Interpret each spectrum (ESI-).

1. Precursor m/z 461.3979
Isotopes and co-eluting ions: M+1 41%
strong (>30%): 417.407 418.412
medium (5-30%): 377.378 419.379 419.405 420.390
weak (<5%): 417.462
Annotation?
Ion C30H53O3-, likely [M-H]- of C30H54O3; structure open. This scan alone may not settle the call. Confidence 0.91. Retention 5.0 min. Collision energy 20.
Candidates for C30H54O3 [M-H]-, with the chance of each: CCCCCCCCCCCCCCCCCCCCCCCCCc1cc(O)cc(=O)o1 (in silico) 0.17; not listed 0.83
Peaks: 377.378: C26H49O- loss of C4H4O2; 417.407: C29H53O- loss of CO2

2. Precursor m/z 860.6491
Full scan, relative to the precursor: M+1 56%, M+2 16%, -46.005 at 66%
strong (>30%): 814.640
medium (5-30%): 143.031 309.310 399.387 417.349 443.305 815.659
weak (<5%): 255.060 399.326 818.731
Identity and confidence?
Tentative composition C47H90NO12-. Confidence 0.71. Retention 4.9 min. Collision energy 20.
Peaks: 399.326: C27H43O2-; 417.349: C31H45-; 814.640: C46H88NO10- loss of CH2O2

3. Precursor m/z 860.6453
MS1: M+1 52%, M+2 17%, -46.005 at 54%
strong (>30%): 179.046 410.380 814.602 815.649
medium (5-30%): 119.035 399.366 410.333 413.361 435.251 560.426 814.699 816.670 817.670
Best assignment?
Tentative composition C47H90NO12-. Confidence 0.71. Retention 4.8 min. Collision energy 20.
Peaks: 119.035: C4H7O4-; 399.366: C28H47O-; 410.380: C29H48N-; 413.361: C25H49O4-; 435.251: C28H35O4-; 814.602: C45H84NO11- loss of C2H6O

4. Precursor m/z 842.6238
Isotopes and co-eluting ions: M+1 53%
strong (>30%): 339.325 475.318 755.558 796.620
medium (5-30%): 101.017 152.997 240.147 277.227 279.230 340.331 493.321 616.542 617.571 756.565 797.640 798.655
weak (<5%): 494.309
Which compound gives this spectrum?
The ion is C47H88NO11-. This scan alone may not settle the call. Confidence 0.92. Retention 5.0 min. Collision energy 20.
Peaks: 240.147: C9H22NO6-; 279.230: C18H31O2-; 339.325: C22H43O2-; 756.565: C42H78NO10- loss of C5H10O; 796.620: C46H86NO9- loss of CH2O2; 798.655: C46H88NO9- loss of CO2

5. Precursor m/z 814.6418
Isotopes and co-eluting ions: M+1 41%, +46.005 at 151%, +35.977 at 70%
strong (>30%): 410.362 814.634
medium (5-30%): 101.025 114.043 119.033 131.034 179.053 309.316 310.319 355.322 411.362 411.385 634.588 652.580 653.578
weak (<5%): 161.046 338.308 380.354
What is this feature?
Ion C46H88NO10-, likely [M-H]- of C46H89NO10; structure open. Likely class: Sphingolipids. Confidence 0.74. Retention 4.9 min. Collision energy 20.
Peaks: 101.025: C4H5O3-; 119.033: C4H7O4-; 131.034: C5H7O4-; 161.046: C6H9O5-; 309.316: C21H41O-; 338.308: C21H40NO2-; 355.322: C22H43O3-; 380.354: C24H46NO2-; 410.362: C25H48NO3-; 411.362: C29H47O-; 411.385: C26H51O3-; 634.588: C44H76NO- loss of C2H12O9; 653.578: C40H77O6- loss of C6H11NO4; 814.634: C46H88NO10- (precursor)

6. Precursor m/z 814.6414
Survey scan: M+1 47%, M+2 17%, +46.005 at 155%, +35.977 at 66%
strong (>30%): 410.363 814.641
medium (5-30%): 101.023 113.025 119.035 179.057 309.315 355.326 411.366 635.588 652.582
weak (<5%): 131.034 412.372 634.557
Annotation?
Tentatively the lipid HexCer 40:1;O4 (C46H89NO10, [M-H]-). Confidence 0.64. Retention 4.8 min. Collision energy 20.
Peaks: 101.023: C4H5O3-; 113.025: C5H5O3-; 119.035: C4H7O4-; 131.034: C5H7O4-; 179.057: C6H11O6-; 309.315: C21H41O-; 410.363: C25H48NO3-; 652.582: C40H78NO5- loss of C6H10O5; 814.641: C46H88NO10- (precursor)

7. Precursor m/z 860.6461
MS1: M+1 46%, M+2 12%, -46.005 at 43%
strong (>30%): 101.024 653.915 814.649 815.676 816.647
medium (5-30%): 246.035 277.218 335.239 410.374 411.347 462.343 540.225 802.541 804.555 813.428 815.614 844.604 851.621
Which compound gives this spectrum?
Tentative composition C47H90NO12-. Retention 4.9 min. Collision energy 20.

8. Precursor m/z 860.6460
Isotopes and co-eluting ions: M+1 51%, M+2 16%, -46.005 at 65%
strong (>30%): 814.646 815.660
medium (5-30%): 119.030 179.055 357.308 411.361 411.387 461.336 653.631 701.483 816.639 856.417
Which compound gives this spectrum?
Tentative composition C47H90NO12-. Confidence 0.76. Retention 4.8 min. Collision energy 20.
Peaks: 179.055: C6H11O6-; 411.361: C29H47O-; 701.483: C38H69O11- loss of C9H21NO; 814.646: C46H88NO10- loss of CH2O2

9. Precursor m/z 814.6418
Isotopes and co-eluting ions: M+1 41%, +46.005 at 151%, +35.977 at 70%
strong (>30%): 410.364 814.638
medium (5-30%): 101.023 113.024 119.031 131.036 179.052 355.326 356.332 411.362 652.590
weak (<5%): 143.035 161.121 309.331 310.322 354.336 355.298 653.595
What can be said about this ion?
Tentatively the lipid HexCer 40:1;O4 (C46H89NO10, [M-H]-). Confidence 0.63. Retention 4.9 min. Collision energy 20.
Peaks: 101.023: C4H5O3-; 113.024: C5H5O3-; 131.036: C5H7O4-; 143.035: C6H7O4-; 354.336: C22H44NO2-; 355.298: C25H39O-; 410.364: C25H48NO3-; 411.362: C29H47O-; 652.590: C40H78NO5- loss of C6H10O5; 814.638: C46H88NO10- (precursor)

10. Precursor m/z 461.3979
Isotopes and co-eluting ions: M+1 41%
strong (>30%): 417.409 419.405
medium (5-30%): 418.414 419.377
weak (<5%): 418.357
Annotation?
Ion C30H53O3-, likely [M-H]- of C30H54O3; structure open. This scan alone may not settle the call. Confidence 0.91. Retention 5.0 min. Collision energy 20.
Candidates for C30H54O3 [M-H]-, with the chance of each: CCCCCCCCCCCCCCCCCCCCCCCCCc1cc(O)cc(=O)o1 (in silico) 0.17; not listed 0.83
Peaks: 417.409: C29H53O- loss of CO2

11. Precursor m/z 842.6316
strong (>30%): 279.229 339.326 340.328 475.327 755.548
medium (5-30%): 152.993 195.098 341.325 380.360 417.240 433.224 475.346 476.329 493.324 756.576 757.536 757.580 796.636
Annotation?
Probably HexCer 39:2;O3, C45H85NO9, as [M+CH3COO]-. This scan alone may not settle the call. Confidence 0.79. Retention 5.0 min. Collision energy 20.
Peaks: 339.326: C22H43O2-; 417.240: C28H33O3-; 433.224: C24H33O7-; 475.327: C25H47O8-; 756.576: C46H78NO7- loss of CH10O4; 757.580: C43H81O10- loss of C4H7NO; 796.636: C46H86NO9- loss of CH2O2

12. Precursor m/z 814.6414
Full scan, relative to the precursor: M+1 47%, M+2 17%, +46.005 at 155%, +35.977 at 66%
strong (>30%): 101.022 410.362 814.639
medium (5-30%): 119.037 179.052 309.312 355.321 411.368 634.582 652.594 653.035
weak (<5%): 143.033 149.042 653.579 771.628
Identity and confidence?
Tentatively the lipid HexCer 40:1;O4 (C46H89NO10, [M-H]-). Confidence 0.64. Retention 4.8 min. Collision energy 20.
Peaks: 143.033: C6H7O4-; 179.052: C13H7O-; 309.312: C21H41O-; 355.321: C22H43O3-; 410.362: C25H48NO3-; 634.582: C40H76NO4- loss of C6H12O6; 652.594: C40H78NO5- loss of C6H10O5; 771.628: C45H87O9- loss of HNCO; 814.639: C46H88NO10- (precursor)

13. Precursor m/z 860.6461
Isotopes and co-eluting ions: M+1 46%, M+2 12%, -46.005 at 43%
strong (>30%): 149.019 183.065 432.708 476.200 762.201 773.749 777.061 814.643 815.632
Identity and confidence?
The ion is C47H90NO12-. This scan alone may not settle the call. Some main peaks are unassigned, so the spectrum may be mixed. Retention 4.9 min. Collision energy 20.

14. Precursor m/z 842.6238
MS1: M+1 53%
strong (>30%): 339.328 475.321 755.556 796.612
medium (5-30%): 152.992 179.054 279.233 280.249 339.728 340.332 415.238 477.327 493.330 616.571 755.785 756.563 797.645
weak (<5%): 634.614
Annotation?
The ion is C47H88NO11-. This scan alone may not settle the call. Confidence 0.91. Retention 5.0 min. Collision energy 20.
Peaks: 179.054: C6H11O6-; 279.233: C18H31O2-; 339.328: C22H43O2-; 616.571: C40H74NO3-; 634.614: C41H80NO3-; 756.563: C42H78NO10- loss of C5H10O

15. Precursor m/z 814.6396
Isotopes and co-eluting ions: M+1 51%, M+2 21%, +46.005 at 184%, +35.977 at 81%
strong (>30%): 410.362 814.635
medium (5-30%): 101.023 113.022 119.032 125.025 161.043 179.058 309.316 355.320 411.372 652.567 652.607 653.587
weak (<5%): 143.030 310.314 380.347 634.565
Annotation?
Tentatively the lipid HexCer 40:1;O4 (C46H89NO10, [M-H]-). Confidence 0.63. Retention 4.8 min. Collision energy 20.
Peaks: 101.023: C4H5O3-; 125.025: C6H5O3-; 309.316: C21H41O-; 310.314: C20H40NO-; 355.320: C22H43O3-; 410.362: C25H48NO3-; 634.565: C36H76NO7- loss of C10H12O3; 652.567: C43H74NO3- loss of C3H14O7; 652.607: C44H78NO2- loss of C2H10O8; 653.587: C44H77O3- loss of C2H11NO7; 814.635: C46H88NO10- (precursor)

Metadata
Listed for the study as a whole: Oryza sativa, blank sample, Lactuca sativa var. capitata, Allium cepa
Instrument: Waters Xevo G2 Q-Tof
Run details: organism: Lindera praecox; tissue: leaf, stem
Title: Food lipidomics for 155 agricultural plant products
